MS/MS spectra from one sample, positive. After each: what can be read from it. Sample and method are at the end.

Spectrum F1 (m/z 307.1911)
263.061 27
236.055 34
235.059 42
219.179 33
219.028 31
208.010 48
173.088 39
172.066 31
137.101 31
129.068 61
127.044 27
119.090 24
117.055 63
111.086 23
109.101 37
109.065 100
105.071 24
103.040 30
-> Tentative composition C18H27O4+. Much of the strong signal is not assigned to this ion. Retention time: 16.1 min.

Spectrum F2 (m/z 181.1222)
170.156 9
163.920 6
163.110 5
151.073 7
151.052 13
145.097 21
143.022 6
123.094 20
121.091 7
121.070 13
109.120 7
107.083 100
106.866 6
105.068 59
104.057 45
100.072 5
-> The ion is C11H17O2+. A better scan would help confirm this. Much of the strong signal is not assigned to this ion. Retention time: 16.5 min.

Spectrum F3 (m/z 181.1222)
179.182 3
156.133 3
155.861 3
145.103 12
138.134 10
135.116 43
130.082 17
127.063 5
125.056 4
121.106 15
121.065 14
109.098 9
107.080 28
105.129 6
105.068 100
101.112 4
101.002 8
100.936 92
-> Ion C11H17O2+, likely [M+H]+ of C11H16O2; structure open. Much of the strong signal is not assigned to this ion. Retention time: 16.3 min.

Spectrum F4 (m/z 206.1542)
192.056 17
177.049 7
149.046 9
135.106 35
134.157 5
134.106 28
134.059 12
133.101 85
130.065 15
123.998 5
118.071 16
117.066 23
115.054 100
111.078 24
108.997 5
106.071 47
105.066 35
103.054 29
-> Tentative composition C13H20NO+. Much of the strong signal is not assigned to this ion. Retention time: 16.3 min.

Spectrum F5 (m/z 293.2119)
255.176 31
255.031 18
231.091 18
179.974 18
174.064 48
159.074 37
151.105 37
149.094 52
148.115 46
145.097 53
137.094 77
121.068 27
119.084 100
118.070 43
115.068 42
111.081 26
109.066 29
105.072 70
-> Tentative composition C18H29O3+. A better scan would help confirm this. Much of the strong signal is not assigned to this ion. Retention time: 15.5 min.

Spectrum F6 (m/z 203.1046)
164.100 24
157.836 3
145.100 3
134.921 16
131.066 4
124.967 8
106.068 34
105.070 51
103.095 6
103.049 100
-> The ion is C11H16NaO2+. Another ion of the same compound would help confirm this. Much of the strong signal is not assigned to this ion. Retention time: 16.4 min.

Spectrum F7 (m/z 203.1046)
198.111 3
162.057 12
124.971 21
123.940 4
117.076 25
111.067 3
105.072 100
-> The ion is C11H16NaO2+. Another ion of the same compound would help confirm this. Much of the strong signal is not assigned to this ion. Retention time: 16.5 min.

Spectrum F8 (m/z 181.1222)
181.120 17
163.113 30 C11H15O+
156.001 5
146.098 3
145.097 32
142.053 4
135.116 56 C10H15+
129.063 23
127.102 4
123.085 3
121.101 100 C9H13+
120.088 4
115.053 21 C9H7+
107.085 64 C8H11+
107.045 12
105.071 52 C8H9+
103.054 3
102.044 6
-> Ion C11H17O2+, likely [M+H]+ of C11H16O2; structure open. Retention time: 16.4 min.
Ranked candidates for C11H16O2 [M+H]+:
- 0.30 Dihydroactinidiolide, CC1(C)CCCC2(C)OC(=O)C=C12
- 0.08 7E,10-undecadien-4-olide, C=CCC=CCCC1CCC(=O)O1
- 0.07 6-(cyclohexen-1-yl)oxan-2-one, O=C1CCCC(C2=CCCCC2)O1
- 0.55 something else

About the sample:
Organism or sample type: Salinispora
MS platform: 6520 Quadrupole Time-of-Flight LC/MS
Data set: Molecular networking and pattern-based genome mining improves discovery of biosynthetic gene clusters and their products from Salinispora
